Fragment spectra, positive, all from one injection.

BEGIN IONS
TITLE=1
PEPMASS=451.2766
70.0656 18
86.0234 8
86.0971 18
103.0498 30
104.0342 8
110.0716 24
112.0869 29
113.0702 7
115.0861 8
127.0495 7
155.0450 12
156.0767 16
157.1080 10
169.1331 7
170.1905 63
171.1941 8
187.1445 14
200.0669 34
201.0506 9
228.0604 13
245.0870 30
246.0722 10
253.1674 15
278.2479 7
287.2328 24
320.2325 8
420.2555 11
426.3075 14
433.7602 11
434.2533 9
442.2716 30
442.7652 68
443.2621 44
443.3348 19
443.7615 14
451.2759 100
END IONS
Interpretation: By mass alone: 170.1905 C11H24N+, 157.1080 C6H13N4O+, 156.0767 C6H10N3O2+, 155.0450 C6H7N2O3+, 127.0495 C5H7N2O2+, 115.0861 C5H11N2O+, 113.0702 C5H9N2O+, 112.0869 C5H10N3+, 104.0342 C3H6NO3+, 103.0498 C3H7N2O2+, 86.0971 C5H12N+, 86.0234 C3H4NO2+, 70.0656 C4H8N+. Commonly read as 86.0971 (leucine or isoleucine immonium), 70.0656 (proline immonium), though other structures fit. No confident formula. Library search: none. tR 9.1 min.

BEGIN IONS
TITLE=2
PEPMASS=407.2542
67.0537 1
79.0539 3
81.0696 2
83.0854 5 C6H11+
93.0445 2
93.0696 2
95.0604 2
95.0852 1
97.1010 14 C7H13+
98.1044 1
107.0855 4 C8H11+
109.1014 2
121.0395 18 C6H5N2O+
122.0430 1
125.0961 9 C8H13O+
126.0993 1
135.0799 1
136.0618 9
137.0456 9
137.0629 4
138.0493 1
139.0500 79 C6H7N2O2+
140.0528 5
387.2406 1
389.2430 3
405.2673 8
407.2537 100 C22H35N2O5+ precursor
END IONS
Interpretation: Ion C22H35N2O5+, likely [M+H]+ of C22H34N2O5; structure open. tR 9.1 min.

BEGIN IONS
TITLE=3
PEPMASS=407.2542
67.0539 1
79.0540 2
81.0692 3
83.0488 1
83.0855 7 C6H11+
91.0546 1
93.0447 2
93.0698 1
95.0601 3
95.0844 2
97.1010 17 C7H13+
98.1049 1
107.0852 6 C8H11+
109.1005 3
121.0394 22 C6H5N2O+
122.0423 1
125.0958 10 C8H13O+
135.1169 1
136.0613 18 C4H10NO4+
137.0452 16 C4H9O5+
137.0634 7
138.0479 2
139.0499 88 C6H7N2O2+
140.0535 7
171.1016 1
387.2410 1
389.2424 3
405.2657 12
407.2530 100 C22H35N2O5+ precursor
END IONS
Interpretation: Ion C22H35N2O5+, likely [M+H]+ of C22H34N2O5; structure open. tR 9.1 min.

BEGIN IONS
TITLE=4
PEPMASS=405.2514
95.0850 2
97.1011 6 C7H13+
100.1120 2
107.0850 3
125.0958 4 C8H13O+
136.0618 39
137.0456 100 C5H5N4O+
138.0473 6
387.2393 25 C21H31N4O3+ (loss of H2O)
388.2430 5
405.2496 34 C21H33N4O4+ precursor
END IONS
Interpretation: Ion C21H33N4O4+, likely [M+H]+ of C21H32N4O4; structure open. tR 9.5 min.
Chance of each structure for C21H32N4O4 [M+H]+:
O=C(O)CCCCCCCCCCCCCCC(=O)n1cnc2c(=O)[nH]cnc21 (in silico), p=7%
CCCCCCC(C(=O)CCCCCCCC(=O)O)n1cnc2c(=O)[nH]cnc21 (in silico), p=3%
none of these, p=90%

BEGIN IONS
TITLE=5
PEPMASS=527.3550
70.0650 18 C4H8N+
76.0388 4 C2H6NO2+
86.0970 5 C5H12N+
95.0603 13 C5H7N2+
112.0870 20 C5H10N3+
115.0861 9 C5H11N2O+
142.1587 45 C9H20N+
167.1437 6 C11H19O+
224.1387 11 C11H18N3O2+
226.1529 5 C9H18N6O+•
227.1410 6 C14H17N3+•
241.1658 9 C11H21N4O2+
269.1589 6
527.3544 100 C25H47N6O6+ precursor
END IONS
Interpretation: Best ion formula, uncertain: C25H47N6O6+. tR 9.5 min.

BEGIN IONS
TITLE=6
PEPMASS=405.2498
79.0540 1
81.0700 2
83.0855 2
97.1012 7 C7H13+
100.1120 2
107.0862 2
109.1018 2
110.0343 1
125.0956 4 C8H13O+
136.0616 15
137.0456 100 C5H5N4O+
138.0476 6
139.0498 2
387.2376 22 C21H31N4O3+ (loss of H2O)
388.2412 5
405.2489 35 C21H33N4O4+ precursor
END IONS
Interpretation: Ion C21H33N4O4+, likely [M+H]+ of C21H32N4O4; structure open. tR 9.5 min.
Chance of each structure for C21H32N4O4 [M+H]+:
O=C(O)CCCCCCCCCCCCCCC(=O)n1cnc2c(=O)[nH]cnc21 (in silico), p=7%
CCCCCCC(C(=O)CCCCCCCC(=O)O)n1cnc2c(=O)[nH]cnc21 (in silico), p=3%
none of these, p=90%

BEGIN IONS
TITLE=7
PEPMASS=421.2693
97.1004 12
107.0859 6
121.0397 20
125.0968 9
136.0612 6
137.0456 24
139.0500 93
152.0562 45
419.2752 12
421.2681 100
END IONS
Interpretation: By mass alone: 139.0500 C6H7N2O2+, 137.0456 C5H5N4O+, 125.0968 C8H13O+, 107.0859 C8H11+, 97.1004 C7H13+. No confident formula. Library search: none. tR 9.5 min.

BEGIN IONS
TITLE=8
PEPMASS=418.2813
97.1015 4 C7H13+
136.0618 100 C5H6N5+
137.0461 31 C5H5N4O+
139.0500 15 C6H7N2O2+
150.0779 11 C6H8N5+
152.0570 9 C5H6N5O+
418.2811 47 C22H36N5O3+ precursor
END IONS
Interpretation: Ion C22H36N5O3+, likely [M+H]+ of C22H35N5O3; structure open. A better scan would help confirm this. tR 9.6 min.
Chance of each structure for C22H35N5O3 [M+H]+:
O=C(O)CCCCCCCCCCCCCCCC(=O)Nc1ncnc2nc[nH]c12 (in silico), p=11%
CCCCCCCCCCCC(=O)Nc1ncnc2c1ncn2C1CCC(CO)O1, p=5%
none of these, p=84%

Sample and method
Species: Pseudoalteromonas
Instrument: impact II
Preparation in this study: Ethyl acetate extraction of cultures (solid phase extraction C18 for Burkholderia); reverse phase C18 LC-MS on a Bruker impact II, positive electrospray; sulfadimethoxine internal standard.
Run details: extract: fresh (wet) material; material: bacterial culture from coral isolate
